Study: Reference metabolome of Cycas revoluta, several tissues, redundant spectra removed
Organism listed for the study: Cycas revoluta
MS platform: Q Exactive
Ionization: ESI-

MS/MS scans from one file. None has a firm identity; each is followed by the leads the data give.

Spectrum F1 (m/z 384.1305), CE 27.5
strong (>30%): 119.050 [C8H7O-] 59.014 [C2H3O2-] 384.131 [precursor] 204.067 [C11H10NO3-]
medium (5-30%): 144.046 [C9H6NO-] 58.030 [C2H4NO-] 71.014 [C3H3O2-] 61.988 162.056 [C9H8NO2-] 118.066 [C8H8N-]
What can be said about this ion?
Tentative composition C17H22NO9-. Estimated probability 0.81.

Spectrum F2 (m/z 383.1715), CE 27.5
strong (>30%): 203.108 [C13H15O2-]
medium (5-30%): 188.084 [C12H12O2-•] 59.014 [C2H3O2-] 187.076 [C12H11O2-] 179.108 [C11H15O2-]
weak (<5%): 61.988 151.077 [C9H11O2-]
Best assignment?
Tentative composition C19H27O8-. Estimated probability 0.51.

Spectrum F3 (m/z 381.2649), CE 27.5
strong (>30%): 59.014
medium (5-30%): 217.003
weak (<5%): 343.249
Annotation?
Formula candidates: C22H37O5- 0.67. The first would be C22H38O5 as [M-H]-. Assuming C22H37O5-: fragment formulas: 343.249 C19H35O5-, 59.014 C2H3O2-.

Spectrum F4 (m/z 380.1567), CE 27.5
strong (>30%): 380.157 [precursor] 146.082 [C6H12NO3-] 71.014 [C3H3O2-] 59.014 [C2H3O2-]
medium (5-30%): 89.024 [C3H5O3-] 71.050 [C4H7O-] 101.024 [C4H5O3-] 308.134 [C12H22NO8- (loss of C3H4O2)] 88.040 [C3H6NO2-]
weak (<5%): 119.035 [C4H7O4-]
Best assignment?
Likely CC(C)(COC1OC(CO)C(O)C(O)C1O)C(O)C(=O)NCCC(=O)O or a close isomer (C15H27NO10, [M-H]-). Estimated probability 0.71.
Structure candidates for C15H27NO10 [M-H]-, most likely first: CC(C)(COC1OC(CO)C(O)C(O)C1O)C(O)C(=O)NCCC(=O)O, p=71%; something else, p=29%

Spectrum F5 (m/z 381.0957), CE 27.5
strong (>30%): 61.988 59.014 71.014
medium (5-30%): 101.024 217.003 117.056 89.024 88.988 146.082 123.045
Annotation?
Small ions: 146.082 C6H12NO3-, 117.056 C5H9O3-, 101.024 C4H5O3-, 89.024 C3H5O3-, 71.014 C3H3O2-, 59.014 C2H3O2-. Often a marker: 89.024 (lactate); isomers are possible.

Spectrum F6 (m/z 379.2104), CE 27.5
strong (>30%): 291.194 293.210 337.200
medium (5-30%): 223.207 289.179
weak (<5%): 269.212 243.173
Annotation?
Precursor loses C2H2O to 337.200, C3H2O3 to 293.210.

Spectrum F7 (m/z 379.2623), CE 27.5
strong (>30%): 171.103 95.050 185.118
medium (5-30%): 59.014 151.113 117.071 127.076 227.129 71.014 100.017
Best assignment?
Small ions: 171.103 C9H15O3-, 151.113 C10H15O-, 127.076 C7H11O2-, 117.071 C9H9-, 95.050 C6H7O-, 71.014 C3H3O2-, 59.014 C2H3O2-. Formula candidates: C19H40O5P- 0.22.

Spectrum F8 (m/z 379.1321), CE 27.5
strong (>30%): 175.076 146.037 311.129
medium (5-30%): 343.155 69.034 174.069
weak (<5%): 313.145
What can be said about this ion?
Precursor loses HCl to 343.155. Small ions: 69.034 C4H5O-. Formula candidates: C20H24ClO5- 0.17.

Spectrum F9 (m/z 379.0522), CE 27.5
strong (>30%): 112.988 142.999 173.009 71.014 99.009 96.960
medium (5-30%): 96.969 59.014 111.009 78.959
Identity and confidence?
Small ions: 142.999 C5H3O5-, 111.009 C5H3O3-, 99.009 C4H3O3-, 71.014 C3H3O2-, 59.014 C2H3O2-.

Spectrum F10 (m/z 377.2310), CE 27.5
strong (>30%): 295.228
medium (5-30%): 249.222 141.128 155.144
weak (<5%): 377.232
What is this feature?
Small ions: 155.144 C10H19O-, 141.128 C9H17O-.

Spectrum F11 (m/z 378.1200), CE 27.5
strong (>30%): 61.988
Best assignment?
Tentative composition C18H20NO8-. Estimated probability 0.51.

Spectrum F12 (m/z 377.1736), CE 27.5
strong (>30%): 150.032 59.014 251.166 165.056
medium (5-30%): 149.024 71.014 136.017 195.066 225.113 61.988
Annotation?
Small ions: 71.014 C3H3O2-, 59.014 C2H3O2-.

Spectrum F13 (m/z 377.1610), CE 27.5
strong (>30%): 149.024 [C8H5O3-] 329.140 [C19H21O5- (loss of CH4O2)]
medium (5-30%): 150.032 [C8H6O3-•] 314.116 [C18H18O5-•] 165.056 [C9H9O3-] 164.048 [C9H8O3-•] 121.029 [C7H5O2-] 195.066 [C10H11O4-] 167.071 [C9H11O3-]
weak (<5%): 122.037
Annotation?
[M-H]- of C20H26O7; best candidate, uncertain: 4,7,9,9'-Tetrahydroxy-3,3'-dimethoxy-8-O-4'-neolignan, COc1cc(C(O)C(CO)Oc2ccc(CCCO)cc2OC)ccc1O. Estimated probability 0.64.
Structure candidates for C20H26O7 [M-H]-, most likely first: 4,7,9,9'-Tetrahydroxy-3,3'-dimethoxy-8-O-4'-neolignan, COc1cc(C(O)C(CO)Oc2ccc(CCCO)cc2OC)ccc1O, p=64%; COc1cc(CCCO)ccc1Oc1cc(C(O)CCO)cc(OC)c1O, p=3%; something else, p=33%

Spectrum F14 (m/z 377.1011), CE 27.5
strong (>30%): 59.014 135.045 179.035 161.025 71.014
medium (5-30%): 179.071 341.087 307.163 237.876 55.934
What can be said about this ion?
Formula candidates: C15H22O9P- 0.80. The first would be C15H23O9P as [M-H]-. Assuming C15H22O9P-: assigned ions: 179.071 C10H11O3-, 179.035 C9H7O4-, 161.025 C9H5O3-, 135.045 C8H7O2-, 71.014 C3H3O2-, 59.014 C2H3O2-.

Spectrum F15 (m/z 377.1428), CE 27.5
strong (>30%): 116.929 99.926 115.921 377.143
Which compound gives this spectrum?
Probably not a sample metabolite as such: iron adduct ion, FeC16H32NO3Cl-. Estimated probability 0.59.

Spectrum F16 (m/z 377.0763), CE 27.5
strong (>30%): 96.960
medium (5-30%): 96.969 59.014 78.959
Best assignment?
Likely inorganic or metal-containing ion. Estimated probability 0.80.

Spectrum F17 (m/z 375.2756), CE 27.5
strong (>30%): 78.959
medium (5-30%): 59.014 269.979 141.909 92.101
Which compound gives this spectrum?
Tentative composition C20H39O6-. Much of the strong signal is not assigned to this ion.

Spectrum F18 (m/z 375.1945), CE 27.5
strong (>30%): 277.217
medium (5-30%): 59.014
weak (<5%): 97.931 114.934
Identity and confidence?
Precursor loses H3PO4 to 277.217. Formula candidates: C18H32O6P- 0.62. The first would be C18H33O6P as [M-H]-. Assuming C18H32O6P-: main product ions: 277.217 C18H29O2-, 59.014 C2H3O2-.

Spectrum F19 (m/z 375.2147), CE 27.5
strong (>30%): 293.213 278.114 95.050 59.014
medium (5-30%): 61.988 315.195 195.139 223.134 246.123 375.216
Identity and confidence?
Precursor loses C2H4O2 to 315.195. Small ions: 95.050 C6H7O-, 59.014 C2H3O2-.

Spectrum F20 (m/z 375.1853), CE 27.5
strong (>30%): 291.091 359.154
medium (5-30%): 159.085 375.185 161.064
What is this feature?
Formula candidates: C18H31O6S- 0.13.

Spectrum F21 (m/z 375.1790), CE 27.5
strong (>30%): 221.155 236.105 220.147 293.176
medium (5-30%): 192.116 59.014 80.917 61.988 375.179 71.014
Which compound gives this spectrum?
Small ions: 71.014 C3H3O2-, 59.014 C2H3O2-.

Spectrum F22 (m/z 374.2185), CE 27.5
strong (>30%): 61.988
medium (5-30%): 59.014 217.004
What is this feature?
Small ions: 59.014 C2H3O2-. Formula candidates: C18H32NO7- 0.78.

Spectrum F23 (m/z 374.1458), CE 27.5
strong (>30%): 59.014 [C2H3O2-]
medium (5-30%): 89.024 [C3H5O3-] 71.014 [C3H3O2-] 113.025 [C5H5O3-] 119.035 [C4H7O4-] 61.988 374.148 [precursor] 133.066 [C9H9O-] 101.024 [C4H5O3-] 179.056 [C6H11O6-]
Best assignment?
Tentative composition C16H24NO9-. Estimated probability 0.67.

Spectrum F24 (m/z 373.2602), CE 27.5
strong (>30%): 373.260 [precursor]
medium (5-30%): 243.160 [C13H23O4-] 343.249 [C19H35O5- (loss of CH2O)] 59.014 [C2H3O2-]
weak (<5%): 171.103 [C9H15O3-] 93.071 [C7H9-] 183.138 61.988 281.049 201.150 [C11H21O3-]
Which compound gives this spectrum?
Likely formula C20H38O6 ([M-H]-, ion C20H37O6-). Estimated probability 0.71.

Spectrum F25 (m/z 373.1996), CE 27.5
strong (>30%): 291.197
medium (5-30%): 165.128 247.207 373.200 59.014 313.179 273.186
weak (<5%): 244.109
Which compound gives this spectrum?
Precursor loses C2H4O2 to 313.179. Small ions: 165.128 C11H17O-, 59.014 C2H3O2-.

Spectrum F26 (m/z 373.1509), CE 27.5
strong (>30%): 59.014 [C2H3O2-] 133.066 [C9H9O-] 151.077 [C9H11O2-]
What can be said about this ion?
Likely formula C17H26O9 ([M-H]-, ion C17H25O9-). Estimated probability 0.86.

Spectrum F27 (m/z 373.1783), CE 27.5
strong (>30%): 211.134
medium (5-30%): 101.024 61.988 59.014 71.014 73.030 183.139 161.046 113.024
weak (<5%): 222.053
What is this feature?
Small ions: 161.046 C6H9O5-, 113.024 C5H5O3-, 101.024 C4H5O3-, 73.030 C3H5O2-, 71.014 C3H3O2-, 59.014 C2H3O2-. Formula candidates: C20H25N2O5- 0.24.

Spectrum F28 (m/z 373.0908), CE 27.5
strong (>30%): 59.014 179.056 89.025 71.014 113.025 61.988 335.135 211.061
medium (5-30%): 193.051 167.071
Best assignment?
Small ions: 113.025 C5H5O3-, 89.025 C3H5O3-, 71.014 C3H3O2-, 59.014 C2H3O2-. Often a marker: 113.025 (hexuronic acid or hexose fragment), 89.025 (lactate); isomers are possible.

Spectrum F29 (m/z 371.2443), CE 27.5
strong (>30%): 271.228 [C16H31O3-] 99.009 [C4H3O3-]
medium (5-30%): 55.019 [C3H3O-] 78.959 371.247 [precursor] 117.019 [C4H5O4-] 73.030 [C3H5O2-]
Identity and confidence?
Tentative composition C20H35O6-. Estimated probability 0.86.

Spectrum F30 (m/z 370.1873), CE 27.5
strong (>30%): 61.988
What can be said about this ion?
Tentative composition C18H28NO7-. Estimated probability 0.54.
